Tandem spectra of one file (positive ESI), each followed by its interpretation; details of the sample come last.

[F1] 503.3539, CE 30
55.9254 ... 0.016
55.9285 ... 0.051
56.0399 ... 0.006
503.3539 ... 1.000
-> Ion formula C25H52NaO8+; adduct and structure open. This ion alone may not settle the call. It comes off at 13.8 min.

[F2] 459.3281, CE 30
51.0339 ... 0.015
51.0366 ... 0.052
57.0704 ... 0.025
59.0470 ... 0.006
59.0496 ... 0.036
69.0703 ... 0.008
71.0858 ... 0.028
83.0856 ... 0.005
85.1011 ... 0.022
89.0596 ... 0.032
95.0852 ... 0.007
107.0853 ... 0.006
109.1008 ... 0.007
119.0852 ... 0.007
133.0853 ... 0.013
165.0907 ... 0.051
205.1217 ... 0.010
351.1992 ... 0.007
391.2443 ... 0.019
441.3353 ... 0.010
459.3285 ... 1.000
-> Ion formula C23H48NaO7+; adduct and structure open. Class: Organooxygen compounds. This ion alone may not settle the call. Estimated probability 0.98. It comes off at 13.8 min.
Annotated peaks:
459.3285 C23H48NaO7+ precursor
205.1217 C13H17O2+
165.0907 C10H13O2+
119.0852 C9H11+
109.1008 C8H13+
107.0853 C8H11+
95.0852 C7H11+
89.0596 C4H9O2+
85.1011 C6H13+
83.0856 C6H11+
71.0858 C5H11+
69.0703 C5H9+
59.0496 C3H7O+
57.0704 C4H9+

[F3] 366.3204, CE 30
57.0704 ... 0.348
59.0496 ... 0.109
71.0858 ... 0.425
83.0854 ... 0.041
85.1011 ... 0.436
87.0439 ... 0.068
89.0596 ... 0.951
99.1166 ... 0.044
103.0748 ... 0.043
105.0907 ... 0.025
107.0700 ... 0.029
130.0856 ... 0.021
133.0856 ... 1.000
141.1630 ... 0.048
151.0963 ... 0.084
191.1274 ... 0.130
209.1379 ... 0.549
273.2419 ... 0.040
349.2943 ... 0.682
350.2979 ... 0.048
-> Ion C19H44NO5+, likely [M+NH4]+ of C19H40O5; structure open. Estimated probability 0.89. It comes off at 13.8 min.
Annotated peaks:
349.2943 C19H41O5+ loss of NH3
273.2419 C16H33O3+ loss of C3H11NO2
209.1379 C9H21O5+ loss of C10H23N
191.1274 C9H19O4+ loss of C10H25NO
151.0963 C6H15O4+
141.1630 C10H21+
103.0748 C5H11O2+
99.1166 C7H15+
87.0439 C4H7O2+
85.1011 C6H13+
83.0854 C6H11+
71.0858 C5H11+
59.0496 C3H7O+
57.0704 C4H9+
Candidates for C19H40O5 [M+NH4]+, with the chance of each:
CCCCCCCCCCOCC(C)OCCOCCOCCO (in silico), p=6%
CCCCCCCCCCOCCCOCCOCCOCCO (in silico), p=5%
none of these, p=89%

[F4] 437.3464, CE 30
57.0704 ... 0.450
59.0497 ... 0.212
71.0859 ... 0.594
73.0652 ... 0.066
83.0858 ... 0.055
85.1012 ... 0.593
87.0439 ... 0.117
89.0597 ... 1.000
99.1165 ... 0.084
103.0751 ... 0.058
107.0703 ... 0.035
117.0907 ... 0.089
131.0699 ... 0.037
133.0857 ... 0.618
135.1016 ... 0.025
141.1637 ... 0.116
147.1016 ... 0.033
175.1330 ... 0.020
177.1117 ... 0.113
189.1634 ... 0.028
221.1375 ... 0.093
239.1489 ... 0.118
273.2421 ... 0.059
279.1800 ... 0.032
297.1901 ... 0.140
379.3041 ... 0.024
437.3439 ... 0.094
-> [M+H]+ of C23H48O7; a weak lead is CCCCCCCCCCCOCCOCCOCCOCCOCCOCCO or something close to it. Class: Organooxygen compounds. Estimated probability 0.58. It comes off at 13.8 min.
Annotated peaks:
437.3439 C23H49O7+ precursor
297.1901 C13H29O7+ loss of C10H20
273.2421 C16H33O3+ loss of C7H16O4
239.1489 C10H23O6+ loss of C13H26O
221.1375 C10H21O5+
177.1117 C8H17O4+
141.1637 C10H21+
117.0907 C6H13O2+
103.0751 C5H11O2+
99.1165 C7H15+
89.0597 C4H9O2+
87.0439 C4H7O2+
85.1012 C6H13+
83.0858 C6H11+
73.0652 C4H9O+
71.0859 C5H11+
59.0497 C3H7O+
57.0704 C4H9+
Candidates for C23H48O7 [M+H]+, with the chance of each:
CCCCCCCCCCCOCCOCCOCCOCCOCCOCCO, p=58%
none of these, p=42%

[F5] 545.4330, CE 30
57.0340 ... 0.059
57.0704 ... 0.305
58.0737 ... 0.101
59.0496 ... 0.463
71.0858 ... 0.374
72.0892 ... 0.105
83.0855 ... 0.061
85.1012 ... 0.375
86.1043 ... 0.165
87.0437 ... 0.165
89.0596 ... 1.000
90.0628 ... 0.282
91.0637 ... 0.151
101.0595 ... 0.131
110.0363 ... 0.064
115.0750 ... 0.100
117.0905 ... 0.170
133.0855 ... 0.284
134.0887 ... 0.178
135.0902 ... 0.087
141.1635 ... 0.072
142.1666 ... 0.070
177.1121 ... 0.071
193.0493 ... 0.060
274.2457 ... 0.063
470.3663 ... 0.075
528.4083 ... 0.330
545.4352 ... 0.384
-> Low-mass fragments fit 141.1635 C10H21+, 115.0750 C6H11O2+, 101.0595 C5H9O2+, 89.0596 C4H9O2+, 87.0437 C4H7O2+, 85.1012 C6H13+, 83.0855 C6H11+, 71.0858 C5H11+, 59.0496 C3H7O+, 57.0704 C4H9+, 57.0340 C3H5O+. No formula scored well. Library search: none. It comes off at 13.8 min.

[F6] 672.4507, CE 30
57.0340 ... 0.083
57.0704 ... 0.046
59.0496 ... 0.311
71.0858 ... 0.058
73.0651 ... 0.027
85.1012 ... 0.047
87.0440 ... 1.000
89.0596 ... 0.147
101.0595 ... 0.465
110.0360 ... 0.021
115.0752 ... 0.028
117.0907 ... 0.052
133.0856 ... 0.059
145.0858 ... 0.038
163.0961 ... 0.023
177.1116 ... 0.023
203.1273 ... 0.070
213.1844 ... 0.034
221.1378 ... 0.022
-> Best ion formula, uncertain: C32H66NO13+. The call may need more than this one scan. Estimated probability 0.60. It comes off at 13.8 min.
Annotated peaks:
203.1273 C10H19O4+
117.0907 C6H13O2+
101.0595 C5H9O2+
89.0596 C4H9O2+
87.0440 C4H7O2+
85.1012 C6H13+
71.0858 C5H11+
59.0496 C3H7O+
57.0704 C4H9+
57.0340 C3H5O+

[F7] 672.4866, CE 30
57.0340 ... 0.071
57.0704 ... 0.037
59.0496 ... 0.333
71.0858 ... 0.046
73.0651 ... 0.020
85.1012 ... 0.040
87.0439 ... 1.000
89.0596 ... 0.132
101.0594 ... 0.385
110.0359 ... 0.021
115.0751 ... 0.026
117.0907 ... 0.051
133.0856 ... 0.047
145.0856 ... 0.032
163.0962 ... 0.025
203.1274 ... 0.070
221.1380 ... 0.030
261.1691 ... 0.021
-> Low-mass fragments fit 117.0907 C6H13O2+, 101.0594 C5H9O2+, 89.0596 C4H9O2+, 87.0439 C4H7O2+, 59.0496 C3H7O+, 57.0340 C3H5O+. Candidate ion formulas, none certain: C37H72NO5P2+ 0.38. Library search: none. The spectrum may be mixed. It comes off at 13.8 min.

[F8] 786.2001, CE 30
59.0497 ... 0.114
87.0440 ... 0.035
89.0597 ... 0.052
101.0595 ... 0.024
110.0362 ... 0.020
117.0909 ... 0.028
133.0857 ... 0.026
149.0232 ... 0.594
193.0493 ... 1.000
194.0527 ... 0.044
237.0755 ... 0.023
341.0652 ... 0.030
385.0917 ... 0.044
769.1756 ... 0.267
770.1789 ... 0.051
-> [M+NH4]+ of C40H32O16, probably O=C1OCCOC(=O)c2ccc(cc2)C(=O)OCCOC(=O)c2ccc(cc2)C(=O)OCCOC(=O)c2ccc(cc2)C(=O)OCCOC(=O)c2ccc1cc2. Estimated probability 0.74. It comes off at 13.8 min.
Annotated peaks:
769.1756 C40H33O16+ loss of NH3
385.0917 C20H17O8+
193.0493 C10H9O4+
149.0232 C8H5O3+
89.0597 C4H9O2+
59.0497 C3H7O+
Candidates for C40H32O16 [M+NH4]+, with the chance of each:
O=C1OCCOC(=O)c2ccc(cc2)C(=O)OCCOC(=O)c2ccc(cc2)C(=O)OCCOC(=O)c2ccc(cc2)C(=O)OCCOC(=O)c2ccc1cc2, p=74%
none of these, p=26%

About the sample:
Acquired on: Thermo Scientific Q Exactive Plus
MassIVE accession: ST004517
